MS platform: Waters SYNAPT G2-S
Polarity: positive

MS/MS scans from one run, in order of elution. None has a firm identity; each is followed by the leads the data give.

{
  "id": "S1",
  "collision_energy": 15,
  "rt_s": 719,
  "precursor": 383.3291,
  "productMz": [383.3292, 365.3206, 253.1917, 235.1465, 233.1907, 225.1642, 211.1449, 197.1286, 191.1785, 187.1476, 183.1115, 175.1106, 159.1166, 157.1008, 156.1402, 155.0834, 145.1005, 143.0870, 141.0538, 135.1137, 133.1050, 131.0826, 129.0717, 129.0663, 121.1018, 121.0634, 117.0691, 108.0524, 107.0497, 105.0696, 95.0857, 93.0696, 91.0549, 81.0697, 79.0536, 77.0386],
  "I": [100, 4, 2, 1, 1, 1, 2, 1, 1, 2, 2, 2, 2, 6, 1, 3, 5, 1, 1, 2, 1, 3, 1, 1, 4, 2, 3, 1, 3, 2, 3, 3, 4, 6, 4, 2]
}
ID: Best ion formula, uncertain: C27H43O+. Likely class: Steroids and steroid derivatives. (p = 0.89).
Fragment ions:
77.0386 C6H5+
79.0536 C6H7+
81.0697 C6H9+
91.0549 C7H7+
93.0696 C7H9+
95.0857 C7H11+
105.0696 C8H9+
107.0497 C7H7O+
117.0691 C9H9+
121.0634 C8H9O+
121.1018 C9H13+
145.1005 C11H13+
155.0834 C12H11+
157.1008 C12H13+
159.1166 C12H15+
175.1106 C12H15O+
187.1476 C14H19+
191.1785 C14H23+
211.1449 C16H19+
225.1642 C17H21+
233.1907 C16H25O+
253.1917 C19H25+
365.3206 C27H41+ (H2O lost)
383.3292 C27H43O+ (precursor)

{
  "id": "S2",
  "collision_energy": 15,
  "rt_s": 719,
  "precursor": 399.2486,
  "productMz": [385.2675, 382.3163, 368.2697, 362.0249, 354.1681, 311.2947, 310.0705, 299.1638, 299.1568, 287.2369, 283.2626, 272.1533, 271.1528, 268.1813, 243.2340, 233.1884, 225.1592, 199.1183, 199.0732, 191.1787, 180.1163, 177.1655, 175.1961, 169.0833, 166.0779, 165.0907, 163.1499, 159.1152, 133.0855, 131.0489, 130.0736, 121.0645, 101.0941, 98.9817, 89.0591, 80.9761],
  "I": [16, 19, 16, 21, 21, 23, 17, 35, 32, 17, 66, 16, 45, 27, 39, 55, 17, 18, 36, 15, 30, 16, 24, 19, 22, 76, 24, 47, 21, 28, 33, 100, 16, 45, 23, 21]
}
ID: Fragments with one fitting formula: 89.0591 C4H9O2+. Formula candidates: C20H35N2O6+ (73% of fragment height). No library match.

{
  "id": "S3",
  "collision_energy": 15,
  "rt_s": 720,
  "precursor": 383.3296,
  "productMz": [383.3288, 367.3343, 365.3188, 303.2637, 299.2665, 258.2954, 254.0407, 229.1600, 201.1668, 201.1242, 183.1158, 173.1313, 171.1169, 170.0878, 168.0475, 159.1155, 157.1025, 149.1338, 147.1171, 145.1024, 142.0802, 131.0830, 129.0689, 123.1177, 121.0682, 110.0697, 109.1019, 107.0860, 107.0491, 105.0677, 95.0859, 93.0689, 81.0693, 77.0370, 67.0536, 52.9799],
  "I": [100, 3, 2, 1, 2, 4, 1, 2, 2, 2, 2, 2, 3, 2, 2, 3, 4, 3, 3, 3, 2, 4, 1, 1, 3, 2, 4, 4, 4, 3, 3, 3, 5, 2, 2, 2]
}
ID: Best ion formula, uncertain: C27H43O+. Likely class: Steroids and steroid derivatives. (p = 0.85).
Fragment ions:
67.0536 C5H7+
77.0370 C6H5+
81.0693 C6H9+
93.0689 C7H9+
95.0859 C7H11+
105.0677 C8H9+
107.0491 C7H7O+
107.0860 C8H11+
109.1019 C8H13+
123.1177 C9H15+
129.0689 C10H9+
145.1024 C11H13+
147.1171 C11H15+
159.1155 C12H15+
171.1169 C13H15+
173.1313 C13H17+
183.1158 C14H15+
201.1242 C14H17O+
229.1600 C16H21O+
303.2637 C21H35O+ (C6H8 lost)
365.3188 C27H41+ (H2O lost)
383.3288 C27H43O+ (precursor)
Chance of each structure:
cholest-5-ene-3beta,7alpha,26-triol, CC(CO)CCCC(C)C1CCC2C3C(O)C=C4CC(O)CCC4(C)C3CCC12C as [M+H-2H2O]+: 0.06
7alpha,25-dihydroxycholesterol, CC(CCCC(C)(C)O)C1CCC2C3C(O)C=C4CC(O)CCC4(C)C3CCC12C as [M+H-2H2O]+: 0.05
alfacalcidol, C=C1C(=CC=C2CCCC3(C)C2CCC3C(C)CCCC(C)C)CC(O)CC1O as [M+H-H2O]+: 0.04
4beta,7alpha-dihydroxycholesterol, CC(C)CCCC(C)C1CCC2C3C(O)C=C4C(O)C(O)CCC4(C)C3CCC12C as [M+H-2H2O]+: 0.04
none of these: 0.81

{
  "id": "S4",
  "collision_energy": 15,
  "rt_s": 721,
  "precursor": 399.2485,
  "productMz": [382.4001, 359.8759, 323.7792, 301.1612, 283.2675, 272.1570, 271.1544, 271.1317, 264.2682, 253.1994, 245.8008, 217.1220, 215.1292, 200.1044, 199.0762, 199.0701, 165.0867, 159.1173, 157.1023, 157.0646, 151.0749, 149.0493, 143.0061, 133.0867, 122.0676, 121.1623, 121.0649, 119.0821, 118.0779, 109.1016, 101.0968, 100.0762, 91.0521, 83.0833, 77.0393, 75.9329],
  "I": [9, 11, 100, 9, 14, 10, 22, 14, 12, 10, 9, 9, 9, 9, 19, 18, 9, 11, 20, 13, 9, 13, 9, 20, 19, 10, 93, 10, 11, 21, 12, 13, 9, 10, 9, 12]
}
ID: Best ion formula, uncertain: C18H40O7P+. A better scan would help confirm this.

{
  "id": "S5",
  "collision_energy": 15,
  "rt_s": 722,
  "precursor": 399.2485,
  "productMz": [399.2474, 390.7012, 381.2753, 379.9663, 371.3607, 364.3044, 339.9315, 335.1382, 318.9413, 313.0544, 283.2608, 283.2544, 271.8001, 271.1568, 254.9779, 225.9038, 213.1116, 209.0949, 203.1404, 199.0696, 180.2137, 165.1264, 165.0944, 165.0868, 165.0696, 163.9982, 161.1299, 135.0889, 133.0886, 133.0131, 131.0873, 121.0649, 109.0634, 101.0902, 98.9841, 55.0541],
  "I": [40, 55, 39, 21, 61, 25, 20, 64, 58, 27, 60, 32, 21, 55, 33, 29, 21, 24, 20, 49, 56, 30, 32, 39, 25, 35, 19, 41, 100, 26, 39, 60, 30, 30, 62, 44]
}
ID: Best ion formula, uncertain: C18H40O7P+. A better scan would help confirm this. Much of the strong signal is not assigned to this ion.

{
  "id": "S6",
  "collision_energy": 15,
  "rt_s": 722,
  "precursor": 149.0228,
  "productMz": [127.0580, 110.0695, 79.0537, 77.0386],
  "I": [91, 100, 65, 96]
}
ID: Best ion formula, uncertain: C8H5O3+. A better scan would help confirm this. Much of the strong signal is not assigned to this ion.

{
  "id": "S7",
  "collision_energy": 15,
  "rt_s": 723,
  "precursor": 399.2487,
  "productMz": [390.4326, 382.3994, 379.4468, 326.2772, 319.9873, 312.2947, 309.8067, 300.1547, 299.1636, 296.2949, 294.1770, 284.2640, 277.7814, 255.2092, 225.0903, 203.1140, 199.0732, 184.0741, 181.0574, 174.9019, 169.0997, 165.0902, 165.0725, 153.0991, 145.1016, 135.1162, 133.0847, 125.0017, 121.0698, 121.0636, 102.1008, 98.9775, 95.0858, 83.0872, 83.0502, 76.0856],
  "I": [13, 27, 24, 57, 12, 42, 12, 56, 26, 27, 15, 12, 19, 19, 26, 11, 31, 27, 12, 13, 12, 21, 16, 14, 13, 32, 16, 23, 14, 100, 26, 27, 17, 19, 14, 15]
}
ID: Best ion formula, uncertain: C18H40O7P+. A better scan would help confirm this. Much of the strong signal is not assigned to this ion.

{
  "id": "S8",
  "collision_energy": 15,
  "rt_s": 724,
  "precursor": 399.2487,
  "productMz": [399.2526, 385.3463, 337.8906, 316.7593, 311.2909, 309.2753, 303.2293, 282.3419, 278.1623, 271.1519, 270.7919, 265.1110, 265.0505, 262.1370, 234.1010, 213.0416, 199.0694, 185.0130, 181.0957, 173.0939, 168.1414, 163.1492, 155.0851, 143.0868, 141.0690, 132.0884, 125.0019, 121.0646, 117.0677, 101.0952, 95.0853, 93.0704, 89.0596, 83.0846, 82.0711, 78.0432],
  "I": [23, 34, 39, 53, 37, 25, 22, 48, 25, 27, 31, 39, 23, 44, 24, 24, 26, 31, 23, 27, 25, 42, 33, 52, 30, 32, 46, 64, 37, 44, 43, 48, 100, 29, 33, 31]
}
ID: Best ion formula, uncertain: C18H40O7P+. A better scan would help confirm this.

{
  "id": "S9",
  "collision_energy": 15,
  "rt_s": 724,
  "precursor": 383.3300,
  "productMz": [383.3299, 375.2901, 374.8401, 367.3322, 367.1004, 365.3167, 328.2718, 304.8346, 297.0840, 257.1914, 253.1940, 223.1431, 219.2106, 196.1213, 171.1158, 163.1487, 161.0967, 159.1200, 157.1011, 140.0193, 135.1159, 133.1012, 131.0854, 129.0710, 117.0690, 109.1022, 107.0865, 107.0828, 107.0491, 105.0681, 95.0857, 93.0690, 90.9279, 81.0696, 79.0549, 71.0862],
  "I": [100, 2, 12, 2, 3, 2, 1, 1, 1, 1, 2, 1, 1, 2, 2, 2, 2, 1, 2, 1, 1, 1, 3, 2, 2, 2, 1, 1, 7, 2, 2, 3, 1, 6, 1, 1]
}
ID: Likely formula C27H44O2 ([M+H-H2O]+, ion C27H43O+). A better scan would help confirm this. (p = 0.75).
Fragment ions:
71.0862 C5H11+
79.0549 C6H7+
81.0696 C6H9+
93.0690 C7H9+
95.0857 C7H11+
105.0681 C8H9+
107.0491 C7H7O+
107.0865 C8H11+
109.1022 C8H13+
117.0690 C9H9+
129.0710 C10H9+
131.0854 C10H11+
133.1012 C10H13+
135.1159 C10H15+
157.1011 C12H13+
161.0967 C11H13O+
163.1487 C12H19+
171.1158 C13H15+
219.2106 C16H27+
253.1940 C19H25+
257.1914 C18H25O+
365.3167 C27H41+ (H2O lost)
383.3299 C27H43O+ (precursor)
Chance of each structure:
alfacalcidol, C=C1C(=CC=C2CCCC3(C)C2CCC3C(C)CCCC(C)C)CC(O)CC1O as [M+H-H2O]+: 0.35
CC(C)CCCC(C)C1CCC2C3=CC=C4CC(O)C=CC4(C)C3CCC21C as [M+H]+: 0.09
3,5-cholestadien-7-one, CC(C)CCCC(C)C1CCC2C3C(=O)C=C4C=CCCC4(C)C3CCC12C as [M+H]+: 0.08
C=C1C=CC(O)CC1=CC=C1CCCC2(C)C1CCC2C(C)CCCC(C)C as [M+H]+ (in silico): 0.05
none of these: 0.43

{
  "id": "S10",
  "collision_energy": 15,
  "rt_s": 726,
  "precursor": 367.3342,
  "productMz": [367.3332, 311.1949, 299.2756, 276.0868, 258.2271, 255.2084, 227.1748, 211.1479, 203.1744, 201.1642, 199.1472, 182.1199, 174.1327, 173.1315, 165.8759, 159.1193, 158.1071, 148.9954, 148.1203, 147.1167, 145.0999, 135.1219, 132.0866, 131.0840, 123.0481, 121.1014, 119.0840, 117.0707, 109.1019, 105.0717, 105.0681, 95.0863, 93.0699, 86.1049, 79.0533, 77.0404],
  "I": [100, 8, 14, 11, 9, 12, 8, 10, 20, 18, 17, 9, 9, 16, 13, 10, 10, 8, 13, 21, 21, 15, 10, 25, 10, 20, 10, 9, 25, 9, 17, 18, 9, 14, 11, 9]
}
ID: Formula candidates: C27H43+ (68% of fragment height); C22H43N2O2+ (78% of fragment height). Assuming C27H43+: peaks explained: 299.2756 C22H35+, 255.2084 C19H27+, 211.1479 C16H19+, 201.1642 C15H21+, 199.1472 C15H19+, 173.1315 C13H17+, 147.1167 C11H15+, 145.0999 C11H13+, 131.0840 C10H11+, 121.1014 C9H13+, 119.0840 C9H11+, 117.0707 C9H9+, 109.1019 C8H13+, 105.0681 C8H9+, 95.0863 C7H11+, 93.0699 C7H9+, 79.0533 C6H7+. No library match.

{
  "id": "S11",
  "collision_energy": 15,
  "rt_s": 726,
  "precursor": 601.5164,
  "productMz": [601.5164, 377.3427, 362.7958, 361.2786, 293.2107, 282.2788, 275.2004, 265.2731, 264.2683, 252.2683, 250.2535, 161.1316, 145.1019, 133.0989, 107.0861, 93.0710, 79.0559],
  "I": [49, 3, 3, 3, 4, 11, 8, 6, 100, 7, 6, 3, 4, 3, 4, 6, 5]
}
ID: Fragments with one fitting formula: 93.0710 C7H9+. Formula candidates: C34H69N2O6+ (85% of fragment height). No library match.

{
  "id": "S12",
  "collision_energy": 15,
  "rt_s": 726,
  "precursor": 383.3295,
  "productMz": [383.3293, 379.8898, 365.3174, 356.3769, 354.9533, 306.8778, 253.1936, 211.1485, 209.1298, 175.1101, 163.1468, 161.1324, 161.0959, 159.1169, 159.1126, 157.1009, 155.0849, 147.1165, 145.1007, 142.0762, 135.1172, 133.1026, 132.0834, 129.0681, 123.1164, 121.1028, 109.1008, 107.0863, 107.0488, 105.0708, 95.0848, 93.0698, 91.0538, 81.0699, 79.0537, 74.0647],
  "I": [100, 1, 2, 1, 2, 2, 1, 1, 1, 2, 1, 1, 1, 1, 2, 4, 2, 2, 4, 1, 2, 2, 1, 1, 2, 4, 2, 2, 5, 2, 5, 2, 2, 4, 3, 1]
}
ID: [M+H-H2O]+ of C27H44O2; a weak lead is alfacalcidol, C=C1C(=CC=C2CCCC3(C)C2CCC3C(C)CCCC(C)C)CC(O)CC1O or something close to it. (p = 0.51).
Fragment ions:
79.0537 C6H7+
81.0699 C6H9+
91.0538 C7H7+
93.0698 C7H9+
95.0848 C7H11+
105.0708 C8H9+
107.0488 C7H7O+
107.0863 C8H11+
109.1008 C8H13+
123.1164 C9H15+
129.0681 C10H9+
135.1172 C10H15+
145.1007 C11H13+
147.1165 C11H15+
155.0849 C12H11+
157.1009 C12H13+
159.1169 C12H15+
161.0959 C11H13O+
161.1324 C12H17+
163.1468 C12H19+
175.1101 C12H15O+
209.1298 C16H17+
211.1485 C16H19+
253.1936 C19H25+
365.3174 C27H41+ (H2O lost)
383.3293 C27H43O+ (precursor)
Chance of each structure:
alfacalcidol, C=C1C(=CC=C2CCCC3(C)C2CCC3C(C)CCCC(C)C)CC(O)CC1O as [M+H-H2O]+: 0.39
CC(C)CCCC(C)C1CCC2C3=CC=C4CC(O)C=CC4(C)C3CCC21C as [M+H]+: 0.10
3,5-cholestadien-7-one, CC(C)CCCC(C)C1CCC2C3C(=O)C=C4C=CCCC4(C)C3CCC12C as [M+H]+: 0.08
C=C1C=CC(O)CC1=CC=C1CCCC2(C)C1CCC2C(C)CCCC(C)C as [M+H]+ (in silico): 0.06
none of these: 0.37

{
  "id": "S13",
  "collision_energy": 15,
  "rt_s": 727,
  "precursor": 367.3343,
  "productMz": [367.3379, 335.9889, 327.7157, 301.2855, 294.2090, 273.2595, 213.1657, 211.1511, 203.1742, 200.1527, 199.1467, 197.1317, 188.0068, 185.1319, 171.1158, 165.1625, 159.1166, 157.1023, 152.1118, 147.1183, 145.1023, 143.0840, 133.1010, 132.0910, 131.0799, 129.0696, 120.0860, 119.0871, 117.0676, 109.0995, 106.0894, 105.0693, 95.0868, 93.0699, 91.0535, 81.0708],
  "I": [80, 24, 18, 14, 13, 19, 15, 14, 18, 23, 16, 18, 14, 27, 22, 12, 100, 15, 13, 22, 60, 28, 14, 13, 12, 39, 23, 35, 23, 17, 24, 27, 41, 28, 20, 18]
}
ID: Best ion formula, uncertain: C27H43+. (p = 0.59).
Fragment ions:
81.0708 C6H9+
91.0535 C7H7+
93.0699 C7H9+
95.0868 C7H11+
105.0693 C8H9+
109.0995 C8H13+
117.0676 C9H9+
129.0696 C10H9+
133.1010 C10H13+
143.0840 C11H11+
145.1023 C11H13+
157.1023 C12H13+
159.1166 C12H15+
165.1625 C12H21+
171.1158 C13H15+
185.1319 C14H17+
197.1317 C15H17+
199.1467 C15H19+
273.2595 C20H33+ (C7H10 lost)
301.2855 C22H37+ (C5H6 lost)
367.3379 C27H43+ (precursor)

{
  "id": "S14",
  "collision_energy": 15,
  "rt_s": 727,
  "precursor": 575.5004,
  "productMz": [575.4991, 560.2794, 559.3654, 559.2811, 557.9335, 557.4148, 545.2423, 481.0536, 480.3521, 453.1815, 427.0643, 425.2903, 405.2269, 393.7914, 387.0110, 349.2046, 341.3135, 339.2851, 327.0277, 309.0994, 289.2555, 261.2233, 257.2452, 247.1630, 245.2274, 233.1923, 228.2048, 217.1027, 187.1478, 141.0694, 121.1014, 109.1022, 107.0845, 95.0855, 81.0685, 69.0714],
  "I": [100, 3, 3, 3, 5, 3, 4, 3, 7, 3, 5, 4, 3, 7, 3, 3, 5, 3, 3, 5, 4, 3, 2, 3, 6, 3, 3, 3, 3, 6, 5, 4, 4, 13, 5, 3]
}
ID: Fragments with one fitting formula: 121.1014 C9H13+, 109.1022 C8H13+, 69.0714 C5H9+. No confident formula. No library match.

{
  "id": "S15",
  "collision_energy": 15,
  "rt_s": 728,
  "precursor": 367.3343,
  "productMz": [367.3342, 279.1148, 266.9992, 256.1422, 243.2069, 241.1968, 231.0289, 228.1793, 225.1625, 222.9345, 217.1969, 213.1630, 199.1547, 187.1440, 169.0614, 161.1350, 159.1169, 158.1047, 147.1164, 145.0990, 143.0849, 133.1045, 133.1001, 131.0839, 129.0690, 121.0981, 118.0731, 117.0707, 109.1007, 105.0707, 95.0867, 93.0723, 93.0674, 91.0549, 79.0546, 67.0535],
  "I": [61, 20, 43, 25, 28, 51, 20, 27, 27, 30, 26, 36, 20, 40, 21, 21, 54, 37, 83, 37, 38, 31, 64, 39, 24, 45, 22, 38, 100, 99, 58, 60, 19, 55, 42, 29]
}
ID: Formula candidates: C27H43+ (73% of fragment height). Assuming C27H43+: main product ions: 243.2069 C18H27+, 241.1968 C18H25+, 225.1625 C17H21+, 213.1630 C16H21+, 159.1169 C12H15+, 147.1164 C11H15+, 145.0990 C11H13+, 143.0849 C11H11+, 133.1001 C10H13+, 131.0839 C10H11+, 129.0690 C10H9+, 117.0707 C9H9+, 109.1007 C8H13+, 105.0707 C8H9+, 95.0867 C7H11+, 91.0549 C7H7+, 79.0546 C6H7+, 67.0535 C5H7+. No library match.

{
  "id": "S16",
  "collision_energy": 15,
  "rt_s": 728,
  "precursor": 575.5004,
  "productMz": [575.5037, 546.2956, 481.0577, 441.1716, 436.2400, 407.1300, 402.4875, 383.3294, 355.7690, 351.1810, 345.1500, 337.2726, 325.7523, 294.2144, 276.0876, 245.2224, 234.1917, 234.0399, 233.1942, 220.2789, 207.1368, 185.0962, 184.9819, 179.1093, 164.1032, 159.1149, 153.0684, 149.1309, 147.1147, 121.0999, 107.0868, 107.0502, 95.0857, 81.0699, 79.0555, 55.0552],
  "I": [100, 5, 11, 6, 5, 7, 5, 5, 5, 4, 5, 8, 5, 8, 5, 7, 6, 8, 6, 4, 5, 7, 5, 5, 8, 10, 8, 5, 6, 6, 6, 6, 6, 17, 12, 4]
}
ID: Fragments with one fitting formula: 107.0868 C8H11+, 95.0857 C7H11+, 79.0555 C6H7+, 55.0552 C4H7+. No confident formula. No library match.
